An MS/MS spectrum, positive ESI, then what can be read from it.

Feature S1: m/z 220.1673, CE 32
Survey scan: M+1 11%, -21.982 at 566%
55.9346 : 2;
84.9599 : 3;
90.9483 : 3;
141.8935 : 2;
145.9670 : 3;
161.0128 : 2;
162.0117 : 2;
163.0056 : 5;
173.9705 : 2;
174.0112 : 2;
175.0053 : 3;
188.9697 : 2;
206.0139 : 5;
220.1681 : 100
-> Best ion formula, uncertain: C12H23NNaO+. Another ion of the same compound would help confirm this. Elutes at 12.0 min.

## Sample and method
Species: Homo sapiens
MS platform: Thermo Q Exactive HF-X Orbitrap
Clinical group: low semen quality
Birth outcome: Not-live birth
Material: seminal plasma
This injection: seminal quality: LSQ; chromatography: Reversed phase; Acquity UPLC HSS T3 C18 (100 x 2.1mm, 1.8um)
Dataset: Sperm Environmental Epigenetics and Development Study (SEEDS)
